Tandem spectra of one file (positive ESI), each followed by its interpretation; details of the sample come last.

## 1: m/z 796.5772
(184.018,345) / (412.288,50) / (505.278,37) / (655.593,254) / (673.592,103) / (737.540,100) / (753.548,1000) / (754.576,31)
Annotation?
Tentative composition C45H83NO8P+. This scan alone may not settle the call. Elutes at 3112 s.

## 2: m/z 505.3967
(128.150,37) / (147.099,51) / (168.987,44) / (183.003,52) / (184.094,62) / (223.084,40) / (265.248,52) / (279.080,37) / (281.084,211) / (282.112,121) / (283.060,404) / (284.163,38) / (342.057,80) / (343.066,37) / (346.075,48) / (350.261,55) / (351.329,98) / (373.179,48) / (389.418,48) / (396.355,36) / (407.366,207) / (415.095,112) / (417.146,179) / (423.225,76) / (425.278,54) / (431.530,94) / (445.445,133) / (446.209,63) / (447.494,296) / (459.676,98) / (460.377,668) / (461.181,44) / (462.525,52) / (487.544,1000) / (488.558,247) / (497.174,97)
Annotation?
Likely siloxane background ion. This scan alone may not settle the call. (p = 0.93). Elutes at 3115 s.

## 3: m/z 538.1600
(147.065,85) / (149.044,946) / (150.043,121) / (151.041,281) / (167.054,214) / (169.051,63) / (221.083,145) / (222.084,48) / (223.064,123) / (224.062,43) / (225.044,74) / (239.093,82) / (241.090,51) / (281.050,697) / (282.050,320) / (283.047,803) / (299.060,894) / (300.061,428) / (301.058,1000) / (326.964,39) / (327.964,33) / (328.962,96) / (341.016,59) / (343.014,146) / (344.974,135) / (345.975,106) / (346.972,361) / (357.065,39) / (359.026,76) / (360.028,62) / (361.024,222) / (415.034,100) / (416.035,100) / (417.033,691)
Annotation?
Fragments with one fitting formula: 149.044 C5H9O5+, 147.065 C6H11O4+. Elutes at 3120 s.

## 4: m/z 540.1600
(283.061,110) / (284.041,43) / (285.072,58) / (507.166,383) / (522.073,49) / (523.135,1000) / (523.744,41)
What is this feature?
Tentative formulas, best first: C23H30N3O10S+ (82% of fragment height). Mass differences fit NH3 to 523.135. Elutes at 3129 s.

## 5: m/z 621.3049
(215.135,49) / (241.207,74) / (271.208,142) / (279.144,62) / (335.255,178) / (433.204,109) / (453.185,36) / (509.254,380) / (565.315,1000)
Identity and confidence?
The ion is C33H51O7P2+. This scan alone may not settle the call. Elutes at 3248 s.

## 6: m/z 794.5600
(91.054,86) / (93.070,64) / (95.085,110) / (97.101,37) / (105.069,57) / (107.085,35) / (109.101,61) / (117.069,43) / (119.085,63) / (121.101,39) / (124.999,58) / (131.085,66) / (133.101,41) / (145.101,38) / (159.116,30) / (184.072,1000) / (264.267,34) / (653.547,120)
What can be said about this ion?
Fragments with one fitting formula: 131.085 C10H11+, 119.085 C9H11+, 109.101 C8H13+, 105.069 C8H9+, 95.085 C7H11+, 93.070 C7H9+, 91.054 C7H7+. Elutes at 3268 s.

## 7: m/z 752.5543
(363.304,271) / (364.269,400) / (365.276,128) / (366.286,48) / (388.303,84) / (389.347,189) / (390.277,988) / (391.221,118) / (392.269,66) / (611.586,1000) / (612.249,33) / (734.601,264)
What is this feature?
Tentative composition C43H79NO7P+. Elutes at 3292 s.

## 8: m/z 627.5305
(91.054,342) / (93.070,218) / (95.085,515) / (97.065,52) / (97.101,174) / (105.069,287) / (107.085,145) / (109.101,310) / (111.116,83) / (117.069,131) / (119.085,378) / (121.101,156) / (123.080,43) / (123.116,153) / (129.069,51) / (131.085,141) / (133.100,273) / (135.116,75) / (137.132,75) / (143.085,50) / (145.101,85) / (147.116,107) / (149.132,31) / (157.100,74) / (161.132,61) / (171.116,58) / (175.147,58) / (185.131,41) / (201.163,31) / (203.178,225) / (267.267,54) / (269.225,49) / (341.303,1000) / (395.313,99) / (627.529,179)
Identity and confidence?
Tentative composition C41H71O4+. Elutes at 3319 s.
Assigned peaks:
627.529: precursor
395.313: C24H43O4+
341.303: C21H41O3+
269.225: C20H29+
267.267: C18H35O+
203.178: C15H23+
185.131: C14H17+
175.147: C13H19+
171.116: C13H15+
161.132: C12H17+
157.100: C12H13+
147.116: C11H15+
145.101: C11H13+
143.085: C11H11+
137.132: C10H17+
135.116: C10H15+
133.100: C10H13+
131.085: C10H11+
129.069: C10H9+
123.116: C9H15+
123.080: C8H11O+
121.101: C9H13+
119.085: C9H11+
117.069: C9H9+
111.116: C8H15+
109.101: C8H13+
107.085: C8H11+
105.069: C8H9+
97.101: C7H13+
97.065: C6H9O+
95.085: C7H11+
93.070: C7H9+
91.054: C7H7+

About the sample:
Organism or sample type: Mus musculus
Mass spectrometer: LTQ Orbitrap Velos
Study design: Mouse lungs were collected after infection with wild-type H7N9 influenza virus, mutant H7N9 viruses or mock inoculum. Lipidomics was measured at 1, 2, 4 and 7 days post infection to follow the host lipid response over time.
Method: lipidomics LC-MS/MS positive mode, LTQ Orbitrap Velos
Material: lung
Time: 4 days
Title: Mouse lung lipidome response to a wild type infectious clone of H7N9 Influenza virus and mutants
